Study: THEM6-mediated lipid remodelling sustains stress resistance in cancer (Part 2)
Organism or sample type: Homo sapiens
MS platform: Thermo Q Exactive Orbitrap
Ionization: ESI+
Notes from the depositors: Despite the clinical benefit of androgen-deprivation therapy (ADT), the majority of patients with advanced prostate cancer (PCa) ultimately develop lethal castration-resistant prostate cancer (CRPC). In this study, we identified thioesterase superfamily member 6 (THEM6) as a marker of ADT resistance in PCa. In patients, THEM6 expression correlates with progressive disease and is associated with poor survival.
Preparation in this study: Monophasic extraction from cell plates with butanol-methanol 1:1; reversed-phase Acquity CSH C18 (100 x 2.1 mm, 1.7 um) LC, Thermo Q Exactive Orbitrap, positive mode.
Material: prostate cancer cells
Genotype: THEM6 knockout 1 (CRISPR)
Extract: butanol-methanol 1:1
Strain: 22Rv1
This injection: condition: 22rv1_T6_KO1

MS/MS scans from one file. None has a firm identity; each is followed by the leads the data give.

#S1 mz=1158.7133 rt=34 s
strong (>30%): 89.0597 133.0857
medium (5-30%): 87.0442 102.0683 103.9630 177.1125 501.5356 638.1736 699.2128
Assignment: Low-mass fragments fit 89.0597 C4H9O2+, 87.0442 C4H7O2+.

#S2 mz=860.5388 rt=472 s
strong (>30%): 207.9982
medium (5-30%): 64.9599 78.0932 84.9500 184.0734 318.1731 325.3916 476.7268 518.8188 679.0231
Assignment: Tentative composition C46H80NNaO10P+. Another ion of the same compound would help confirm this.
Peak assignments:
207.9982 = C3H8NNaO6P+

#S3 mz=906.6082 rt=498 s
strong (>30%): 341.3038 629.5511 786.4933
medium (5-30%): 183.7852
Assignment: Likely formula C47H85O13P ([M+NH4]+, ion C47H89NO13P+).

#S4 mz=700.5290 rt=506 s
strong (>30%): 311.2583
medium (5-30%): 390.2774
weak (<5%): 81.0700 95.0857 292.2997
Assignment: Probably PE O-34:3, C39H74NO7P, as [M+H]+.
Peak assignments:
81.0700 = C6H9+
95.0857 = C7H11+
292.2997 = C20H38N+
311.2583 = C19H35O3+
390.2774 = C20H41NO4P+

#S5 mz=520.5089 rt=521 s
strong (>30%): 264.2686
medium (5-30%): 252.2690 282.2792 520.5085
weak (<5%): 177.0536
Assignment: Probably Cer 34:1;O2, C34H67NO3, as [M+H-H2O]+.
Peak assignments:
252.2690 = C17H34N+
264.2686 = C18H34N+
282.2792 = C18H36NO+
520.5085 = C34H66NO2+ precursor

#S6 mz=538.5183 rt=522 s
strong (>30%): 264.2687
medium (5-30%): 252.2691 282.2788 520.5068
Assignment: Tentatively the lipid Cer 34:1;O2 (C34H67NO3, [M+H]+).
Peak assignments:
252.2691 = C17H34N+
264.2687 = C18H34N+
282.2788 = C18H36NO+

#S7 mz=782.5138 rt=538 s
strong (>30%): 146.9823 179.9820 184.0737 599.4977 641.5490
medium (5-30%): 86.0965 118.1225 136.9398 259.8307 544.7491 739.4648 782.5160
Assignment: Low-mass fragments fit 118.1225 C6H16NO+, 86.0965 C5H12N+.

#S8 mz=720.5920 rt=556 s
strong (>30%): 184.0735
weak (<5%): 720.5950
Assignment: Composition C40H83NO7P+; not identified further.
Peak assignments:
184.0735 = C5H15NO4P+
720.5950 = C40H83NO7P+ precursor

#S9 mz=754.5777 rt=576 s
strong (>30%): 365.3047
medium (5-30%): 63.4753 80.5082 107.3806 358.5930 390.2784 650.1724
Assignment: Composition C43H81NO7P+; not identified further. Likely class: Glycerophospholipids. A better scan would help confirm this.
Peak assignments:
365.3047 = C23H41O3+

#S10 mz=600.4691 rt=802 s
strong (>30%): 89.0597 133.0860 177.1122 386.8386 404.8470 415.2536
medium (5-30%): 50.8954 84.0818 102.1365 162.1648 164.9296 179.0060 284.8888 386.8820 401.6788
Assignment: Likely Polidocanol, CCCCCCCCCCCCOCCOCCOCCOCCOCCOCCOCCOCCOCCO or a close isomer (C30H62O10, [M+NH4]+).
Candidates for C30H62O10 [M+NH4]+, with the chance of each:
Polidocanol, CCCCCCCCCCCCOCCOCCOCCOCCOCCOCCOCCOCCOCCO: 0.88
none of these: 0.12
Peak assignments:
89.0597 = C4H9O2+
133.0860 = C6H13O3+
177.1122 = C8H17O4+
415.2536 = C18H39O10+ loss of C12H27N

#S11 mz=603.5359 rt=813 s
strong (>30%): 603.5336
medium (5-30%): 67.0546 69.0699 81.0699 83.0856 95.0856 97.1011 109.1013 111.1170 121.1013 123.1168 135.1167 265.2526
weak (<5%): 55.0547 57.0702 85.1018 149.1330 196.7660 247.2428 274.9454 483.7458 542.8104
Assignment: Likely formula C39H72O5 ([M+H-H2O]+, ion C39H71O4+).
Peak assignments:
55.0547 = C4H7+
57.0702 = C4H9+
67.0546 = C5H7+
69.0699 = C5H9+
81.0699 = C6H9+
83.0856 = C6H11+
85.1018 = C6H13+
95.0856 = C7H11+
97.1011 = C7H13+
109.1013 = C8H13+
111.1170 = C8H15+
121.1013 = C9H13+
123.1168 = C9H15+
135.1167 = C10H15+
149.1330 = C11H17+
247.2428 = C18H31+
265.2526 = C18H33O+
603.5336 = C39H71O4+ precursor

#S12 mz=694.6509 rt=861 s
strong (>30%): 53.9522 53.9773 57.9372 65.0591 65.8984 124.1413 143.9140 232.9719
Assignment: Tentative composition C47H84NO2+. Much of the strong signal is not assigned to this ion.

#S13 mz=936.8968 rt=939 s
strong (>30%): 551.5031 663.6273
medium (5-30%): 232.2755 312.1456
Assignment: Likely formula C59H114O6 ([M+NH4]+, ion C59H118NO6+).
Peak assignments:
551.5031 = C35H67O4+
663.6273 = C43H83O4+
